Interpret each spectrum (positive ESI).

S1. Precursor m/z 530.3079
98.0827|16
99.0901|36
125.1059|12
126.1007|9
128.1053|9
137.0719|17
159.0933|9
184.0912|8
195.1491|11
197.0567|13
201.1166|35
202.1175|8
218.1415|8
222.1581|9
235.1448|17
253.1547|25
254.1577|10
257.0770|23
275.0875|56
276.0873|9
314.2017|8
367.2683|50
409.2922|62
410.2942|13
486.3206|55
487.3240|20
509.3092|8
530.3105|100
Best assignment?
Precursor loses CO2 to 486.3206. Small ions: 99.0901 C5H11N2+. RT 299 s.

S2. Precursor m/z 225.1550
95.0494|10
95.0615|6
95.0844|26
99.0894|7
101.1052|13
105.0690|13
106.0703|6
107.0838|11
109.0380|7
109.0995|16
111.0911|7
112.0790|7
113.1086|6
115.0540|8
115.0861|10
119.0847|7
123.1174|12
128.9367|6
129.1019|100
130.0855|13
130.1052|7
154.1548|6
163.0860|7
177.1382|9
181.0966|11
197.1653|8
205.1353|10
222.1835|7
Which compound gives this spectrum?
Small ions: 115.0861 C5H11N2O+, 101.1052 C5H13N2+, 99.0894 C5H11N2+. RT 376 s.

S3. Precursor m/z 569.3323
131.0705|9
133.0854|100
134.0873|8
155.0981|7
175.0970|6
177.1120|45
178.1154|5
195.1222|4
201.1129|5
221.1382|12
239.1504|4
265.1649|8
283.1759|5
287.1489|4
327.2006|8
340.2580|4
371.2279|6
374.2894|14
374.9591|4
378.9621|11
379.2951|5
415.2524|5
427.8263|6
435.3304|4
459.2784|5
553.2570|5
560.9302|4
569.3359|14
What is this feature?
Best ion formula, uncertain: C31H45N4O6+. Another ion of the same compound would help confirm this. RT 380 s.
Peak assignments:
  569.3359 C31H45N4O6+ precursor
  459.2784 C26H39N2O5+
  327.2006 C15H27N4O4+
  131.0705 C6H11O3+

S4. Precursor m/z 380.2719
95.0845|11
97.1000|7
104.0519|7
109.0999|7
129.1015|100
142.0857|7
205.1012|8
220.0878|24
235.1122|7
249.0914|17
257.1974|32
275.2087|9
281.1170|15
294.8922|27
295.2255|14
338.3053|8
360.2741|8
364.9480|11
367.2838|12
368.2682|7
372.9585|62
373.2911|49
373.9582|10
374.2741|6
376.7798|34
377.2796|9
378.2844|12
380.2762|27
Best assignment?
Small ions: 97.1000 C7H13+. RT 375 s.

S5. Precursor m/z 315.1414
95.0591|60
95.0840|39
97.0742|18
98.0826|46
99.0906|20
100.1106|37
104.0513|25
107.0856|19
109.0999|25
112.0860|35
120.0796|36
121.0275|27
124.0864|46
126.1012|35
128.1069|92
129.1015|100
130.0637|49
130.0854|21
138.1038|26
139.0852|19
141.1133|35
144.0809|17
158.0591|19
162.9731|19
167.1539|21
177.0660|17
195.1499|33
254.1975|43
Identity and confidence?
Small ions: 107.0856 C8H11+, 100.1106 C6H14N+, 99.0906 C5H11N2+. RT 327 s.

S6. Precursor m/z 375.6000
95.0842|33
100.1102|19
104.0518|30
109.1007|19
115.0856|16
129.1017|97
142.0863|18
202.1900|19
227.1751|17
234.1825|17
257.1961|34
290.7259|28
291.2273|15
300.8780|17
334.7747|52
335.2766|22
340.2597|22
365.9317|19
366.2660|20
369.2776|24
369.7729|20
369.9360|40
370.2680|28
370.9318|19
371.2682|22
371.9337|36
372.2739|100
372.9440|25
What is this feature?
Small ions: 115.0856 C5H11N2O+, 100.1102 C6H14N+. RT 331 s.

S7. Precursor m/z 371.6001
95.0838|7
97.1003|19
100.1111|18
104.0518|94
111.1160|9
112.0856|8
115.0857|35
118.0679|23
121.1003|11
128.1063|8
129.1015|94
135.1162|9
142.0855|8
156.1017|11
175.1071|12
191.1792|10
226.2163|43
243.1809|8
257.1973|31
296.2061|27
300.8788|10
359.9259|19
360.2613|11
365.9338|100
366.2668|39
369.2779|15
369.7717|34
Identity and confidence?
Small ions: 115.0857 C5H11N2O+, 111.1160 C8H15+, 100.1111 C6H14N+, 97.1003 C7H13+. RT 351 s.

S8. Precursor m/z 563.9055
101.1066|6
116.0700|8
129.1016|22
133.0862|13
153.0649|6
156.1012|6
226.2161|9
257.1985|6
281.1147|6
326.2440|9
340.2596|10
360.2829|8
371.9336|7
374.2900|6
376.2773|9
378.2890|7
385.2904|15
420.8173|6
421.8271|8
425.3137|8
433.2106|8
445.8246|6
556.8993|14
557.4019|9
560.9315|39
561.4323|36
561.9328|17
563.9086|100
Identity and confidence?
Small ions: 116.0700 C5H10NO2+, 101.1066 C5H13N2+. RT 353 s.

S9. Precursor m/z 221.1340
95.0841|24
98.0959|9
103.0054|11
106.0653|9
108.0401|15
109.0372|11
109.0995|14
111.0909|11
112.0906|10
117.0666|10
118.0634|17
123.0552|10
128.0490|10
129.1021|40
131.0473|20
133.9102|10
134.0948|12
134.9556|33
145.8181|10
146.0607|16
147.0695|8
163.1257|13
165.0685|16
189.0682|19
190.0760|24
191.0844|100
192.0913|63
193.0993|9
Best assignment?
Unassigned. RT 328 s.

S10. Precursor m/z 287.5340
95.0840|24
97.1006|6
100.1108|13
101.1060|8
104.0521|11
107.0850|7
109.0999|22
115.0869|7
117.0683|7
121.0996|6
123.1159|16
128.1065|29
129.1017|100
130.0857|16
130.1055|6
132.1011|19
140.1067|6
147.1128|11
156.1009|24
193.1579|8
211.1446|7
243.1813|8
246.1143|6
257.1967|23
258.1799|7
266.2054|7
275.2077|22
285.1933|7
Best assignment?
No annotation. RT 343 s.

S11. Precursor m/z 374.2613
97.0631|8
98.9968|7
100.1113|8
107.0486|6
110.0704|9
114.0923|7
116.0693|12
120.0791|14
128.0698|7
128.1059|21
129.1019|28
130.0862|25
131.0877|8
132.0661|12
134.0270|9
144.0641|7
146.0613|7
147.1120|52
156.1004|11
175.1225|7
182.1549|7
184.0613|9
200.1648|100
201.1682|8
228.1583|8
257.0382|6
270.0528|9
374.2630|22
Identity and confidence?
Small ions: 116.0693 C5H10NO2+, 114.0923 C6H12NO+, 100.1113 C6H14N+. Candidate ion formulas, none certain: C18H36N3O5+ 0.14. RT 290 s.

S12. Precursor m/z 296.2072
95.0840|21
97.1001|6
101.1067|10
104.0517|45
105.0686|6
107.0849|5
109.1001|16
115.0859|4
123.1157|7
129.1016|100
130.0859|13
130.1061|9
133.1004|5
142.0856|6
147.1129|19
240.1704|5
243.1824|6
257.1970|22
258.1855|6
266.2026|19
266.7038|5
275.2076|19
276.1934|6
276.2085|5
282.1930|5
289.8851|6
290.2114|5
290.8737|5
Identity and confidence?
Small ions: 101.1067 C5H13N2+, 97.1001 C7H13+. RT 362 s.

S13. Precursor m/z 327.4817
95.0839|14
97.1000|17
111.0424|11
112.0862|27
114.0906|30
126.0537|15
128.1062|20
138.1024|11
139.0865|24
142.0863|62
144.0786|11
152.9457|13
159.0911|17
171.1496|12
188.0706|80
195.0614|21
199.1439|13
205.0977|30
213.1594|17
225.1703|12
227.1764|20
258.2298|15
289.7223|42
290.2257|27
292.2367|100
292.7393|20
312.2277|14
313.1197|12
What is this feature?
Small ions: 97.1000 C7H13+. RT 300 s.

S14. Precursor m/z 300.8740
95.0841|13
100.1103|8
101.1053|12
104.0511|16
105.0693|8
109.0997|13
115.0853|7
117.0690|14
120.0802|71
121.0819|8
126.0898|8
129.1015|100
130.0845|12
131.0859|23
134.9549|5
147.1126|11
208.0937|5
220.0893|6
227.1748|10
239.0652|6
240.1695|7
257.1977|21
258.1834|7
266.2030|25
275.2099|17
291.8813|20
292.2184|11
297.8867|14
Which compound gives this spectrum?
Small ions: 100.1103 C6H14N+. RT 353 s.

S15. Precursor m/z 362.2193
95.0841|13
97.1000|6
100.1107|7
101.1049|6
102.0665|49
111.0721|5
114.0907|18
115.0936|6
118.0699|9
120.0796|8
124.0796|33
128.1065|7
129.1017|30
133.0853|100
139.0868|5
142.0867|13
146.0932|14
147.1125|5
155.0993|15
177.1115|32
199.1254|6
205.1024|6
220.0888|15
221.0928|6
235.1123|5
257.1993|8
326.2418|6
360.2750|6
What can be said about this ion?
Small ions: 101.1049 C5H13N2+, 100.1107 C6H14N+, 97.1000 C7H13+. RT 325 s.

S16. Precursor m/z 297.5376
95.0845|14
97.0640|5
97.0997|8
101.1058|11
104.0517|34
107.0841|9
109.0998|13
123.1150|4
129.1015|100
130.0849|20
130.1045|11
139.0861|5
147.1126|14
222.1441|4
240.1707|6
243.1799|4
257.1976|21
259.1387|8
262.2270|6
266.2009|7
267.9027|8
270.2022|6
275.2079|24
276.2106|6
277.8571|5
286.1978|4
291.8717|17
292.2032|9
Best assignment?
Small ions: 97.0997 C7H13+. RT 370 s.

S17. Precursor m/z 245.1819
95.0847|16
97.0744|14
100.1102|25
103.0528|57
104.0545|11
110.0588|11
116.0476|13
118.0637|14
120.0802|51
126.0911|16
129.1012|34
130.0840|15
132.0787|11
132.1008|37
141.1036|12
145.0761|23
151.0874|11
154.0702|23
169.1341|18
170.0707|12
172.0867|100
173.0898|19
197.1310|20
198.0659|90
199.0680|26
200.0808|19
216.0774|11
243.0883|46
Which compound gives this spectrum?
Small ions: 100.1102 C6H14N+. RT 315 s.

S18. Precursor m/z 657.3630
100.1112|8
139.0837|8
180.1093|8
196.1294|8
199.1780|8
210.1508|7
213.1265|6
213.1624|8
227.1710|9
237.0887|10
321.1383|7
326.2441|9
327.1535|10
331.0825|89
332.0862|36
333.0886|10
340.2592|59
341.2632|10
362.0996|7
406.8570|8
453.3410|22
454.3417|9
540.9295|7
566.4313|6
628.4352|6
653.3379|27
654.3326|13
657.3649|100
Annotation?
C28H58NaO15+; most likely C28H58O15 as [M+Na]+. No structure assigned. Another ion of the same compound would help confirm this. RT 316 s.
Peak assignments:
  657.3649 C28H58NaO15+ precursor
  453.3410 C23H49O8+
  213.1265 C15H17O+

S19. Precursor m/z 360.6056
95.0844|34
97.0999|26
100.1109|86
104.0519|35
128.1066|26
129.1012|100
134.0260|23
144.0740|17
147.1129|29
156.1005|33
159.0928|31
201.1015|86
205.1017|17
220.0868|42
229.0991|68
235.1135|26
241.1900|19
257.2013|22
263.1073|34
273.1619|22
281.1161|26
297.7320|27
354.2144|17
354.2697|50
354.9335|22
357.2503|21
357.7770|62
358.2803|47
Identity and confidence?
Small ions: 144.0740 C5H10N3O2+, 100.1109 C6H14N+, 97.0999 C7H13+. RT 381 s.

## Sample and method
Organism: Photorhabdus or Xenorhabdus
Mass spectrometer: impact
Preparation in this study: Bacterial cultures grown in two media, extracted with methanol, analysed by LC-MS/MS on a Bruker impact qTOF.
This injection: method: Bruker impact qTOF LC-MS/MS; material: bacterial culture extract; extract: methanol
Study: PhotoXeno Thai screen
